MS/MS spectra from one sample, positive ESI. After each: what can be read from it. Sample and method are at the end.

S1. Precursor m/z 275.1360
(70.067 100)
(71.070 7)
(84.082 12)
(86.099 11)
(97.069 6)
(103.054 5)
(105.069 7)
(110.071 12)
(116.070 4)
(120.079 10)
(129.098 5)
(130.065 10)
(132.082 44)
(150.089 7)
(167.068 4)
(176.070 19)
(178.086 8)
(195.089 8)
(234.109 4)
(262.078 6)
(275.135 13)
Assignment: The ion is C15H19N2O3+. This scan alone may not settle the call. Much of the strong signal is not assigned to this ion. Retention 2.7 min.

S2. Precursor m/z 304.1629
(70.066 5) = C4H8N+
(72.082 7) = C4H10N+
(84.082 11) = C5H10N+
(86.098 8)
(110.070 7) = C5H8N3+
(116.069 4) = C5H10NO2+
(120.080 10) = C8H10N+
(129.101 7) = C6H13N2O+
(130.065 14) = C9H8N+
(130.085 4) = C6H12NO2+
(132.079 30) = C9H10N+
(142.064 9) = C10H8N+
(144.081 32) = C10H10N+
(146.060 9) = C9H8NO+
(159.090 100) = C10H11N2+
(160.094 8)
(170.058 15)
(188.068 21) = C11H10NO2+
(203.135 4)
(204.098 5)
(205.094 10)
(285.115 4)
(287.135 4)
Assignment: [M+H]+ of C16H21N3O3; a weak lead is tryptophylvaline, CC(C)C(NC(=O)C(N)Cc1c[nH]c2ccccc12)C(=O)O or something close to it. Likely class: Carboxylic acids and derivatives. This scan alone may not settle the call. Retention 2.7 min.
Structure candidates for C16H21N3O3 [M+H]+, most likely first: tryptophylvaline, CC(C)C(NC(=O)C(N)Cc1c[nH]c2ccccc12)C(=O)O (67%); not listed (33%)

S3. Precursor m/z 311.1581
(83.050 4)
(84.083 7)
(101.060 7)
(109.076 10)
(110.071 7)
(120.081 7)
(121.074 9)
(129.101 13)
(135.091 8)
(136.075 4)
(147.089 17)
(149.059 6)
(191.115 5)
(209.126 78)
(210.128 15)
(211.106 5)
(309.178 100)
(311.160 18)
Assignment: By mass alone: 120.081 C8H10N+, 109.076 C6H9N2+. Retention 2.7 min.

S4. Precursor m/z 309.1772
(84.082 24) = C5H10N+
(86.097 12) = C5H12N+
(94.066 6) = C6H8N+
(101.057 8)
(109.076 8) = C6H9N2+
(110.069 11)
(115.085 5) = C5H11N2O+
(120.081 21) = C8H10N+
(121.079 6)
(122.060 6) = C7H8NO+
(124.077 6) = C7H10NO+
(129.101 21) = C6H13N2O+
(130.061 6)
(136.038 8) = C7H6NO2+
(136.075 9) = C8H10NO+
(137.076 6)
(144.095 7)
(147.088 10)
(157.106 9)
(170.098 7)
(178.087 6) = C10H12NO2+
(182.107 5)
(185.106 6)
(190.122 5) = C12H16NO+
(191.117 11) = C11H15N2O+
(192.106 8)
(193.097 7) = C10H13N2O2+
(208.116 5)
(209.125 72)
(210.125 14)
(211.105 6)
(218.090 7)
(253.159 6)
(282.148 5)
(307.156 9)
(309.178 100) = C16H25N2O4+ precursor
Assignment: Ion C16H25N2O4+, likely [M+H]+ of C16H24N2O4; structure open. This scan alone may not settle the call. Retention 2.8 min.

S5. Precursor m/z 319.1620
(70.066 3) = C4H8N+
(84.081 7) = C5H10N+
(86.098 7) = C5H12N+
(110.071 4)
(113.069 3)
(116.071 5) = C5H10NO2+
(119.060 19) = C7H7N2+
(120.081 20) = C8H10N+
(121.082 3)
(129.101 10) = C6H13N2O+
(130.088 4)
(136.076 3) = C8H10NO+
(144.079 4) = C8H11NNa+
(177.098 3) = C8H14N2NaO+
(185.105 3) = C10H14N2Na+
(191.085 3)
(203.054 4)
(218.083 3) = C12H12NO3+
(219.110 64)
(220.091 3)
(220.114 6)
(221.121 5)
(301.156 3)
(319.161 100)
Assignment: Ion C15H24N2NaO4+, likely [M+Na]+ of C15H24N2O4; structure open. Another ion of the same compound would help confirm this. Retention 2.8 min.

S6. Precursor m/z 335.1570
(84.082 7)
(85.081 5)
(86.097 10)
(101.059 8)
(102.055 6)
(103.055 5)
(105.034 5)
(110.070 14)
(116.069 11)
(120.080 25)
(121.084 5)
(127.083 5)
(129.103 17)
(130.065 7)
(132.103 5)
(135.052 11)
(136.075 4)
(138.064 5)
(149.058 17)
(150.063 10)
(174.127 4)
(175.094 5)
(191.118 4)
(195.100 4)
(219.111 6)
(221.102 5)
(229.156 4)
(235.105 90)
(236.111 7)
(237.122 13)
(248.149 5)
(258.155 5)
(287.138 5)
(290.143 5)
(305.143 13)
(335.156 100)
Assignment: By mass alone: 132.103 C6H14NO2+, 116.069 C5H10NO2+, 103.055 C8H7+, 102.055 C4H8NO2+, 86.097 C5H12N+. Retention 2.8 min.

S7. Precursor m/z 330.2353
(72.083 66)
(84.080 15) = C5H10N+
(86.097 42) = C5H12N+
(105.033 19) = C7H5O+
(110.070 10) = C5H8N3+
(120.080 15) = C8H10N+
(121.061 5) = C3H9N2O3+
(125.070 5) = C6H9N2O+
(128.107 11) = C7H14NO+
(129.100 13)
(130.065 7) = C9H8N+
(130.086 5) = C6H12NO2+
(132.101 17) = C6H14NO2+
(136.073 10)
(145.058 5)
(146.060 5) = C9H8NO+
(149.057 100)
(150.059 12)
(168.114 5)
(171.147 81) = C9H19N2O+
(172.151 9)
(173.126 52)
(175.109 5) = C7H15N2O3+
(176.100 5)
(180.101 5)
(185.163 6) = C10H21N2O+
(197.094 6)
(199.141 14)
(217.093 7)
(231.167 27)
(232.094 5)
(232.169 5)
(233.124 8)
(258.159 4)
(259.107 5)
(328.193 7)
Assignment: Ion C16H32N3O4+, likely [M+H]+ of C16H31N3O4; structure open. This scan alone may not settle the call. Retention 2.9 min.
Structure candidates for C16H31N3O4 [M+H]+, most likely first: Val-Val-Ile, CCC(C)C(NC(=O)C(NC(=O)C(N)C(C)C)C(C)C)C(=O)O (6%); Val-Val-Leu, CC(C)CC(NC(=O)C(NC(=O)C(N)C(C)C)C(C)C)C(=O)O (4%); not listed (90%)

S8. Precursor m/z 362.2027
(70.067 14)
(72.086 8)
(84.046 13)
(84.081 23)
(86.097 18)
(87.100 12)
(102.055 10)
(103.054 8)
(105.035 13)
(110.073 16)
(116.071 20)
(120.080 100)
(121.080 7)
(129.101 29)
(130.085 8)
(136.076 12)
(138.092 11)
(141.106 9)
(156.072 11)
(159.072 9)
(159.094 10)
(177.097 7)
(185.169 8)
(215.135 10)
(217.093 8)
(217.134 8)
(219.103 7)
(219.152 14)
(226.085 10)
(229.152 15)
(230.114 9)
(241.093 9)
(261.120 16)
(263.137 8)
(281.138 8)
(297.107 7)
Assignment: By mass alone: 116.071 C5H10NO2+, 103.054 C8H7+, 102.055 C4H8NO2+, 86.097 C5H12N+, 84.081 C5H10N+, 84.046 C4H6NO+. Commonly read as 86.097 (leucine or isoleucine immonium), 84.081 (lysine or pipecolate immonium), though other structures fit. Retention 2.9 min.

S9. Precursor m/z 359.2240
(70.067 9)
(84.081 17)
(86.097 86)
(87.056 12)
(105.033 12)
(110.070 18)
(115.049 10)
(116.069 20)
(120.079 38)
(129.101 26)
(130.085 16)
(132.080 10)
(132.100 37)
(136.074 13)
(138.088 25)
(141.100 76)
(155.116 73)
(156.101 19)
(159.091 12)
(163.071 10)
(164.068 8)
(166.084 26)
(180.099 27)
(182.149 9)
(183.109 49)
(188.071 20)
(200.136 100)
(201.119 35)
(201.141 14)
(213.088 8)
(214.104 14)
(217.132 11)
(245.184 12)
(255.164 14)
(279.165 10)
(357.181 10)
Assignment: By mass alone: 116.069 C5H10NO2+, 87.056 C3H7N2O+, 86.097 C5H12N+, 84.081 C5H10N+. Commonly read as 86.097 (leucine or isoleucine immonium), 84.081 (lysine or pipecolate immonium), though other structures fit. Retention 3.0 min.

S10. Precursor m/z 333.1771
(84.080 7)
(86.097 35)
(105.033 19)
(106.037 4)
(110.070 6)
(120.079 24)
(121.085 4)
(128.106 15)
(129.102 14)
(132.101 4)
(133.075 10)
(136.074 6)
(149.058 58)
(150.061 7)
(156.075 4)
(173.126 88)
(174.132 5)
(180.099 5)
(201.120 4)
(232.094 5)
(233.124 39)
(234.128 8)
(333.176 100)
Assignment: By mass alone: 86.097 C5H12N+, 84.080 C5H10N+. Commonly read as 86.097 (leucine or isoleucine immonium), though other structures fit. Retention 3.0 min.

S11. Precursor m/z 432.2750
(72.083 15)
(84.083 27)
(86.097 33)
(87.045 9) = C4H7O2+
(89.061 95) = C4H9O2+
(102.054 14)
(110.070 19)
(116.069 14)
(120.081 23)
(126.090 10)
(129.101 29)
(130.061 13)
(130.093 8)
(132.075 7)
(133.085 100) = C6H13O3+
(136.074 19)
(141.064 12)
(142.080 7)
(143.115 16)
(155.114 7)
(156.075 9)
(159.088 17)
(171.111 9)
(175.097 7) = C8H15O4+
(176.072 10) = C10H10NO2+
(177.110 31) = C8H17O4+
(180.098 18)
(186.084 8)
(187.141 16)
(201.122 8)
(215.135 12)
(227.090 7) = C11H15O5+
(237.122 12)
(239.136 9)
(249.114 7)
(415.253 10) = C18H39O10+
Assignment: Tentative composition C18H42NO10+. Another ion of the same compound would help confirm this. Retention 3.0 min.

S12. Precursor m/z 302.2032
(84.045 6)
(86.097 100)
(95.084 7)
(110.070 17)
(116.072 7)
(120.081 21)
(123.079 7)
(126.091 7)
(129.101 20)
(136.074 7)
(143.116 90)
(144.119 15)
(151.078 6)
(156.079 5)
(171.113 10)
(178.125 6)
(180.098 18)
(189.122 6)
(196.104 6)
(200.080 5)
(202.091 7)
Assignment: By mass alone: 86.097 C5H12N+, 84.045 C4H6NO+. Commonly read as 86.097 (leucine or isoleucine immonium), though other structures fit. Retention 3.1 min.

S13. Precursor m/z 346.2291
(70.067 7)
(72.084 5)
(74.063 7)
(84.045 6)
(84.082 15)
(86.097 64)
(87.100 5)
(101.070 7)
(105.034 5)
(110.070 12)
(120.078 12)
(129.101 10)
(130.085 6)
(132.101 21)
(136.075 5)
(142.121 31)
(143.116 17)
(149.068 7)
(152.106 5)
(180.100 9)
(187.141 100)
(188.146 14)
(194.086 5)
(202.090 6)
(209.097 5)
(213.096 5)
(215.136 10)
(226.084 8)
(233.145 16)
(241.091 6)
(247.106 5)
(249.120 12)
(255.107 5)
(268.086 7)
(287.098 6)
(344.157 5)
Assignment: By mass alone: 101.070 C4H9N2O+, 86.097 C5H12N+, 84.082 C5H10N+, 84.045 C4H6NO+. Commonly read as 86.097 (leucine or isoleucine immonium), though other structures fit. Retention 3.1 min.

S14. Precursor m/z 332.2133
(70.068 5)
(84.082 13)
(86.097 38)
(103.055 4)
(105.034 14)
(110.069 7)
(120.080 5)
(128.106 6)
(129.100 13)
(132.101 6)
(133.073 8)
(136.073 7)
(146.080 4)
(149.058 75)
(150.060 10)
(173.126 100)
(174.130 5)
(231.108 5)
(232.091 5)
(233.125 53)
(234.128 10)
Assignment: By mass alone: 86.097 C5H12N+, 84.082 C5H10N+. Commonly read as 86.097 (leucine or isoleucine immonium), though other structures fit. Retention 3.1 min.

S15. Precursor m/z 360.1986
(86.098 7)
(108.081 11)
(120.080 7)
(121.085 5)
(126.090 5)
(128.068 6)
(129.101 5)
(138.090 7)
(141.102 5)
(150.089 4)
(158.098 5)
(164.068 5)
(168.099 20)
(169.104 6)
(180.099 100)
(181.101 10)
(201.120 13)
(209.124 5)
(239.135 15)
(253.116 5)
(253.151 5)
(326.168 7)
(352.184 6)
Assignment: By mass alone: 108.081 C7H10N+, 86.098 C5H12N+. Retention 3.1 min.

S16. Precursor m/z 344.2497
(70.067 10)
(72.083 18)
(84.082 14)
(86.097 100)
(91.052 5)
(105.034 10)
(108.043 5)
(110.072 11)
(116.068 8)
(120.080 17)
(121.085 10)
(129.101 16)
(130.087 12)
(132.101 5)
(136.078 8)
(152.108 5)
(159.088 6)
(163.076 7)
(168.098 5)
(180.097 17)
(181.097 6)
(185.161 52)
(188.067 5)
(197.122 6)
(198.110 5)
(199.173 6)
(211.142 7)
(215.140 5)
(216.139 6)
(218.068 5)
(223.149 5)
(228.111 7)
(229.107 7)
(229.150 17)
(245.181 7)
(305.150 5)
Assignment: By mass alone: 152.108 C9H14NO+, 121.085 C5H13O3+, 86.097 C5H12N+, 84.082 C5H10N+, 70.067 C4H8N+. Commonly read as 86.097 (leucine or isoleucine immonium), though other structures fit. Retention 3.2 min.

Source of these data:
Source: Homo sapiens
Acquired on: maXis
Preparation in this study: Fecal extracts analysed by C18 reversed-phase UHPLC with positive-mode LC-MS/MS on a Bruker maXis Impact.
Material: feces
Time: post supplementation
Treatment: ketone supplementation with ketogenic diet
Method: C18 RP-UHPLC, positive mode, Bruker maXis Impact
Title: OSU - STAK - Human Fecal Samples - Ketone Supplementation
Keywords: fecal, ketone, human
Repository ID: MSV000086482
